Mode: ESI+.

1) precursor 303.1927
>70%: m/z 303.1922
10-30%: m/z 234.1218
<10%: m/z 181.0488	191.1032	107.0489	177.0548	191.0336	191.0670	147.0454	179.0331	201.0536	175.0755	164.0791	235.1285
Ion C17H28NaO3+, likely [M+Na]+ of C17H28O3; structure open. Confidence 0.79. Elutes at 372 s.
Peaks:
- m/z 303.1922 precursor
- m/z 235.1285 C12H20NaO3+
- m/z 191.1032 C10H16NaO2+
- m/z 191.0670 C9H12NaO3+
- m/z 107.0489 C7H7O+

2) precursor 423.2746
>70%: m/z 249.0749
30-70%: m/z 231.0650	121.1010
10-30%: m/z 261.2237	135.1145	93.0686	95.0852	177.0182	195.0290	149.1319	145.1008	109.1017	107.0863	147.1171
Ion formula probably C24H39O6+. Confidence 0.56. Elutes at 401 s.
Peaks:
- m/z 231.0650 C13H11O4+
- m/z 195.0290 C9H7O5+
- m/z 177.0182 C9H5O4+
- m/z 149.1319 C11H17+
- m/z 147.1171 C11H15+
- m/z 145.1008 C11H13+
- m/z 121.1010 C9H13+
- m/z 109.1017 C8H13+
- m/z 107.0863 C8H11+
- m/z 95.0852 C7H11+
- m/z 93.0686 C7H9+

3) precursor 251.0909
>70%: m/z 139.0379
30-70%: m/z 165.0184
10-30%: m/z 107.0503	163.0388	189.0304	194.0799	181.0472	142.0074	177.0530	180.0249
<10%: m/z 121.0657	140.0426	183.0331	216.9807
Ion formula probably C13H15O5+. Confidence 0.79. Elutes at 383 s.
Peaks:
- m/z 181.0472 C9H9O4+
- m/z 177.0530 C10H9O3+
- m/z 165.0184 C8H5O4+
- m/z 163.0388 C9H7O3+
- m/z 139.0379 C7H7O3+

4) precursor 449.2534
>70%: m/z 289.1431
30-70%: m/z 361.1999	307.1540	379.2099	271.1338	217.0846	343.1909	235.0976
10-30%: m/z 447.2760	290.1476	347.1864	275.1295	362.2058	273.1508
Candidate ion formulas, none certain: C26H33N4O3+ 0.17. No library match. Elutes at 365 s.

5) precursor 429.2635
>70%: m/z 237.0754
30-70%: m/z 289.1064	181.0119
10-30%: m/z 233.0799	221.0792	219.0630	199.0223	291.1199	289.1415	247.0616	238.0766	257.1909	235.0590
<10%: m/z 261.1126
Ion formula probably C26H37O5+. Confidence 0.59. Elutes at 414 s.
Peaks:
- m/z 291.1199 C16H19O5+
- m/z 289.1415 C17H21O4+
- m/z 289.1064 C16H17O5+
- m/z 261.1126 C15H17O4+
- m/z 257.1909 C18H25O+
- m/z 237.0754 C12H13O5+
- m/z 235.0590 C12H11O5+
- m/z 233.0799 C13H13O4+
- m/z 221.0792 C12H13O4+
- m/z 219.0630 C12H11O4+
- m/z 181.0119 C8H5O5+

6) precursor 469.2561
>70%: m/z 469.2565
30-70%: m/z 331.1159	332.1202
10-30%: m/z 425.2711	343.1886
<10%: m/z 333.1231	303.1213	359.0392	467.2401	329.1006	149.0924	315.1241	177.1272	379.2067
Ion formula C26H38NaO6+; adduct and structure open. Another ion of the same compound would help confirm this. Elutes at 388 s.

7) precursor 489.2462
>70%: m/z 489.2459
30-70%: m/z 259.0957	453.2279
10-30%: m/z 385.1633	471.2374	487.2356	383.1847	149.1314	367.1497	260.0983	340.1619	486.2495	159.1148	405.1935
Ion formula probably C25H38NaO8+. This scan alone may not settle the call. Elutes at 376 s.

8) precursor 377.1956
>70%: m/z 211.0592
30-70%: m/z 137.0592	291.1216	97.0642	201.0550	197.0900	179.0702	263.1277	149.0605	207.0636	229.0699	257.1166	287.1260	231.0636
Ion C21H29O6+, likely [M+H]+ of C21H28O6; structure open. Confidence 0.80. Elutes at 373 s.
Peaks:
- m/z 291.1216 C16H19O5+
- m/z 287.1260 C17H19O4+
- m/z 263.1277 C15H19O4+
- m/z 257.1166 C16H17O3+
- m/z 231.0636 C13H11O4+
- m/z 229.0699 C10H13O6+
- m/z 211.0592 C10H11O5+
- m/z 207.0636 C11H11O4+
- m/z 201.0550 C12H9O3+
- m/z 179.0702 C10H11O3+
- m/z 137.0592 C8H9O2+
- m/z 97.0642 C6H9O+

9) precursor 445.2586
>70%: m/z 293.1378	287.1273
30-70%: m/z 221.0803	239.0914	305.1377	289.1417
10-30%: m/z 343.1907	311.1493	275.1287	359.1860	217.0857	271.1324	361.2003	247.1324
Ion formula probably C26H37O6+. Confidence 0.77. Elutes at 410 s.
Peaks:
- m/z 361.2003 C21H29O5+
- m/z 359.1860 C21H27O5+
- m/z 343.1907 C21H27O4+
- m/z 311.1493 C16H23O6+
- m/z 305.1377 C17H21O5+
- m/z 293.1378 C16H21O5+
- m/z 289.1417 C17H21O4+
- m/z 287.1273 C17H19O4+
- m/z 275.1287 C16H19O4+
- m/z 271.1324 C17H19O3+
- m/z 247.1324 C15H19O3+
- m/z 239.0914 C12H15O5+
- m/z 221.0803 C12H13O4+
- m/z 217.0857 C13H13O3+

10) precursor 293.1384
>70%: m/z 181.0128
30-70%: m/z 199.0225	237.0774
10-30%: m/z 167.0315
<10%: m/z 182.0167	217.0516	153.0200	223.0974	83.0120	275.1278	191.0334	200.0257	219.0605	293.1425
Ion formula probably C16H21O5+. Confidence 0.61. Elutes at 409 s.
Peaks:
- m/z 275.1278 C16H19O4+
- m/z 223.0974 C12H15O4+
- m/z 191.0334 C10H7O4+
- m/z 181.0128 C8H5O5+
- m/z 83.0120 C4H3O2+

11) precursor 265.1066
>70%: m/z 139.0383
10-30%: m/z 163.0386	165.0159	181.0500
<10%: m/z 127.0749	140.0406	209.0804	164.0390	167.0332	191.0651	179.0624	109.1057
Ion C14H17O5+, likely [M+H]+ of C14H16O5; structure open. Confidence 0.71. Elutes at 401 s.
Peaks:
- m/z 209.0804 C11H13O4+
- m/z 181.0500 C9H9O4+
- m/z 167.0332 C8H7O4+
- m/z 163.0386 C9H7O3+
- m/z 139.0383 C7H7O3+
- m/z 127.0749 C7H11O2+

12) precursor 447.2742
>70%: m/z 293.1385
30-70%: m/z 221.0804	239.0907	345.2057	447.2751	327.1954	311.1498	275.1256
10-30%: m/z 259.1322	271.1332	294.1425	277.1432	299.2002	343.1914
Ion C26H39O6+, likely [M+H]+ of C26H38O6; structure open. Confidence 0.80. Elutes at 387 s.
Peaks:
- m/z 447.2751 precursor
- m/z 345.2057 C21H29O4+
- m/z 343.1914 C21H27O4+
- m/z 327.1954 C21H27O3+
- m/z 311.1498 C16H23O6+
- m/z 299.2002 C20H27O2+
- m/z 293.1385 C16H21O5+
- m/z 277.1432 C16H21O4+
- m/z 275.1256 C16H19O4+
- m/z 271.1332 C17H19O3+
- m/z 259.1322 C16H19O3+
- m/z 239.0907 C12H15O5+
- m/z 221.0804 C12H13O4+

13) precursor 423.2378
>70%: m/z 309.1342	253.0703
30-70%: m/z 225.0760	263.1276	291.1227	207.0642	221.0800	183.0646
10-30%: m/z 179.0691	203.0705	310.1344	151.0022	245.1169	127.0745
Candidate ion formulas, none certain: C23H35O7+ 0.57; C24H31N4O3+ 0.08. If right, neutral C23H34O7, [M+H]+. If C23H35O7+: fragments: 309.1342 C16H21O6+, 291.1227 C16H19O5+, 263.1276 C15H19O4+, 253.0703 C12H13O6+, 245.1169 C15H17O3+, 225.0760 C11H13O5+, 221.0800 C12H13O4+, 207.0642 C11H11O4+, 203.0705 C12H11O3+, 183.0646 C9H11O4+, 179.0691 C10H11O3+, 127.0745 C7H11O2+. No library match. Elutes at 413 s.

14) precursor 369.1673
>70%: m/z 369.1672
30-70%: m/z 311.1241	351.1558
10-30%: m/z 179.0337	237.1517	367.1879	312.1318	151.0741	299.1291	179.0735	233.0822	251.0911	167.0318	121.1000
Ion formula probably C20H26NaO5+. Confidence 0.57. Elutes at 370 s.
Peaks:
- m/z 369.1672 precursor
- m/z 351.1558 C20H24NaO4+
- m/z 251.0911 C13H15O5+
- m/z 179.0337 C9H7O4+
- m/z 151.0741 C9H11O2+
- m/z 121.1000 C9H13+
Structure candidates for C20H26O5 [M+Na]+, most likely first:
- 0.12 CC(=O)CC(O)CC(=O)C1OC(=O)C(C)CCCCc2ccccc21
- 0.06 CC(=O)CC(O)CC(=O)C1OC(=O)CCCCCCc2ccccc21
- 0.82 other

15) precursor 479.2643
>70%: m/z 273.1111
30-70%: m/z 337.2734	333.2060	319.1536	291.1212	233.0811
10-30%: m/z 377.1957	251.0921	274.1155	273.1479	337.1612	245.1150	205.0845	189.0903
Ion C26H39O8+, likely [M+H]+ of C26H38O8; structure open. Confidence 0.81. Elutes at 401 s.
Peaks:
- m/z 377.1957 C21H29O6+
- m/z 337.1612 C18H25O6+
- m/z 333.2060 C20H29O4+
- m/z 319.1536 C18H23O5+
- m/z 291.1212 C16H19O5+
- m/z 273.1479 C17H21O3+
- m/z 273.1111 C16H17O4+
- m/z 251.0921 C13H15O5+
- m/z 245.1150 C15H17O3+
- m/z 233.0811 C13H13O4+
- m/z 205.0845 C12H13O3+
- m/z 189.0903 C12H13O2+

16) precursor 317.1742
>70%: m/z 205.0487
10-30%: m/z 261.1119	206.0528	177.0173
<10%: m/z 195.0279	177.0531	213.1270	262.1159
Ion C19H25O4+, likely [M+H]+ of C19H24O4; structure open. Confidence 0.75. Elutes at 378 s.
Peaks:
- m/z 261.1119 C15H17O4+
- m/z 205.0487 C11H9O4+
- m/z 177.0531 C10H9O3+
- m/z 177.0173 C9H5O4+

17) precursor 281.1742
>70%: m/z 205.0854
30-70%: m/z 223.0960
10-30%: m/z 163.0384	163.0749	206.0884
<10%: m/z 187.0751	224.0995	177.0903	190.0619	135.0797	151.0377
Ion C16H25O4+, likely [M+H]+ of C16H24O4; structure open. Some main peaks are unassigned, so the spectrum may be mixed. Elutes at 411 s.

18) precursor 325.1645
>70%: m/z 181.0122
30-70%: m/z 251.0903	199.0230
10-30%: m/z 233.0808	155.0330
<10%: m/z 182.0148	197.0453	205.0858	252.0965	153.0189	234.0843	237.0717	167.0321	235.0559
Candidate ion formulas, none certain: C17H25O6+ 0.87. If right, neutral C17H24O6, [M+H]+. If C17H25O6+: fragments: 251.0903 C13H15O5+, 205.0858 C12H13O3+, 199.0230 C8H7O6+, 181.0122 C8H5O5+, 167.0321 C8H7O4+, 155.0330 C7H7O4+. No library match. Elutes at 415 s.

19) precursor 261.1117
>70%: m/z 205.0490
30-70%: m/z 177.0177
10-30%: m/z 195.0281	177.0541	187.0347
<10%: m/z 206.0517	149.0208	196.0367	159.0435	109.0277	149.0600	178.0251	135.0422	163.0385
Ion C15H17O4+, likely [M+H]+ of C15H16O4; structure open. Confidence 0.88. Elutes at 406 s.
Peaks:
- m/z 205.0490 C11H9O4+
- m/z 177.0541 C10H9O3+
- m/z 177.0177 C9H5O4+
- m/z 159.0435 C10H7O2+
- m/z 149.0600 C9H9O2+
- m/z 109.0277 C6H5O2+

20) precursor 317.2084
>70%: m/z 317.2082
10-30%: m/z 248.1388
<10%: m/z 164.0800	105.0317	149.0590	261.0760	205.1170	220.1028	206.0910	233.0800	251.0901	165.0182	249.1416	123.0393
Ion C18H30NaO3+, likely [M+Na]+ of C18H30O3; structure open. Another ion of the same compound would help confirm this. Confidence 0.85. Elutes at 392 s.
Peaks:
- m/z 317.2082 precursor
- m/z 149.0590 C9H9O2+

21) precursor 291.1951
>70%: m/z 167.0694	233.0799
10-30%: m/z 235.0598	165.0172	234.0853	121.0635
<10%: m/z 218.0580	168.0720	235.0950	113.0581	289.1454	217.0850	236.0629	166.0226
Ion C18H27O3+, likely [M+H]+ of C18H26O3; structure open. Some main peaks are unassigned, so the spectrum may be mixed. Elutes at 412 s.

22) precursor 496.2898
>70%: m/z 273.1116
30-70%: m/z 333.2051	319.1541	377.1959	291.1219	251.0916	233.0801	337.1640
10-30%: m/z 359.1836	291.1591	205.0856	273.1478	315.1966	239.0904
Ion formula C26H42NO8+; adduct and structure open. Another ion of the same compound would help confirm this. Confidence 0.90. Elutes at 400 s.
Peaks:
- m/z 377.1959 C21H29O6+
- m/z 337.1640 C18H25O6+
- m/z 333.2051 C20H29O4+
- m/z 319.1541 C18H23O5+
- m/z 291.1591 C17H23O4+
- m/z 291.1219 C16H19O5+
- m/z 273.1478 C17H21O3+
- m/z 251.0916 C13H15O5+
- m/z 239.0904 C12H15O5+
- m/z 233.0801 C13H13O4+
- m/z 205.0856 C12H13O3+

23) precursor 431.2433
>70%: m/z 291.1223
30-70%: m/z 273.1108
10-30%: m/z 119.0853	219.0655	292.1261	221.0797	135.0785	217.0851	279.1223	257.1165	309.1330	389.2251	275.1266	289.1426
Ion formula probably C25H35O6+. Another ion of the same compound would help confirm this. Confidence 0.89. Elutes at 377 s.
Peaks:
- m/z 309.1330 C16H21O6+
- m/z 291.1223 C16H19O5+
- m/z 289.1426 C17H21O4+
- m/z 279.1223 C15H19O5+
- m/z 275.1266 C16H19O4+
- m/z 273.1108 C16H17O4+
- m/z 257.1165 C16H17O3+
- m/z 221.0797 C12H13O4+
- m/z 219.0655 C12H11O4+
- m/z 217.0851 C13H13O3+
- m/z 135.0785 C9H11O+
- m/z 119.0853 C9H11+

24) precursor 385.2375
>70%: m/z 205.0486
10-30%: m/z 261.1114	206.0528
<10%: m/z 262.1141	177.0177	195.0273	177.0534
Ion formula probably C24H33O4+. Confidence 0.80. Elutes at 405 s.
Peaks:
- m/z 261.1114 C15H17O4+
- m/z 205.0486 C11H9O4+
- m/z 177.0177 C9H5O4+

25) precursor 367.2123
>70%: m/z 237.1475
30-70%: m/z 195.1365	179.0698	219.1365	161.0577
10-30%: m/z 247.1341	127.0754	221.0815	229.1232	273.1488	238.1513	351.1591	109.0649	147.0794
Ion C20H31O6+, likely [M+H]+ of C20H30O6; structure open. Confidence 0.71. Elutes at 368 s.
Peaks:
- m/z 273.1488 C17H21O3+
- m/z 237.1475 C14H21O3+
- m/z 221.0815 C12H13O4+
- m/z 219.1365 C14H19O2+
- m/z 195.1365 C12H19O2+
- m/z 179.0698 C10H11O3+
- m/z 161.0577 C10H9O2+
- m/z 147.0794 C10H11O+
- m/z 127.0754 C7H11O2+
- m/z 109.0649 C7H9O+

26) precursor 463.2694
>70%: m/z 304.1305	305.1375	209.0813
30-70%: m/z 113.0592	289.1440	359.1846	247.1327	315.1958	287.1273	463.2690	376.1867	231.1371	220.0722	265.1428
Ion C26H39O7+, likely [M+H]+ of C26H38O7; structure open. Confidence 0.76. Elutes at 397 s.
Peaks:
- m/z 463.2690 precursor
- m/z 359.1846 C21H27O5+
- m/z 315.1958 C20H27O3+
- m/z 305.1375 C17H21O5+
- m/z 289.1440 C17H21O4+
- m/z 287.1273 C17H19O4+
- m/z 265.1428 C15H21O4+
- m/z 247.1327 C15H19O3+
- m/z 231.1371 C15H19O2+
- m/z 209.0813 C11H13O4+
- m/z 113.0592 C6H9O2+

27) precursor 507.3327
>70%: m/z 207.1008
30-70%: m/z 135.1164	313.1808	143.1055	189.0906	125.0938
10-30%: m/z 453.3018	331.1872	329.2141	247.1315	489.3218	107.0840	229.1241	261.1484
Ion formula probably C29H47O7+. Confidence 0.51. Elutes at 370 s.
Peaks:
- m/z 489.3218 C29H45O6+
- m/z 331.1872 C20H27O4+
- m/z 261.1484 C16H21O3+
- m/z 247.1315 C15H19O3+
- m/z 207.1008 C12H15O3+
- m/z 189.0906 C12H13O2+
- m/z 143.1055 C8H15O2+
- m/z 135.1164 C10H15+
- m/z 107.0840 C8H11+

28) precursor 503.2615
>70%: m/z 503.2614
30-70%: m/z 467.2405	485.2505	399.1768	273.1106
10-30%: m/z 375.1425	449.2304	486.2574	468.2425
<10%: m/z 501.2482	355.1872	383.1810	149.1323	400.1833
Precursor loses H2O to 485.2505, 2 H2O to 467.2405, 3 H2O to 449.2304. Small ions: 149.1323 C11H17+. No confident formula. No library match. Elutes at 411 s.

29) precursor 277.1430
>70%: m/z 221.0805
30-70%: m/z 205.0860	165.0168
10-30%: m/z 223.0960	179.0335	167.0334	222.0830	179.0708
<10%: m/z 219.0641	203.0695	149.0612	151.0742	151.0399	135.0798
Ion C16H21O4+, likely [M+H]+ of C16H20O4; structure open. Confidence 0.84. Elutes at 415 s.
Peaks:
- m/z 223.0960 C12H15O4+
- m/z 221.0805 C12H13O4+
- m/z 219.0641 C12H11O4+
- m/z 205.0860 C12H13O3+
- m/z 203.0695 C12H11O3+
- m/z 179.0708 C10H11O3+
- m/z 179.0335 C9H7O4+
- m/z 167.0334 C8H7O4+
- m/z 165.0168 C8H5O4+
- m/z 151.0742 C9H11O2+
- m/z 135.0798 C9H11O+
Structure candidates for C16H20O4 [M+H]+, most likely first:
- 0.06 CC(C)=CCc1c(O)cc2c(c1O)C(=O)C(C)C(C)O2
- 0.06 CC(C)=CCc1c(O)cc(O)c2c1OC(C)(C)CC2=O
- 0.06 CC(C)=CCc1c(O)c(C)c(O)c2c1OC(C)CC2=O
- 0.06 CC(C)=CCc1c(O)c(C)c2c(c1O)C(=O)CC(C)O2
- 0.76 other

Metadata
Source given for the study: food metagenome
Acquired on: maXis
Sample: material: Grain_mixtures_zoo_foods_other_plant; extract: ethanol-water (19:1); method: C18 reverse phase UHPLC, ESI positive, Bruker maXis impact HD; food category: food_source_plant; setting: solid material, frozen
Data set: GFOP - Food - Beverage - Data set 1
MassIVE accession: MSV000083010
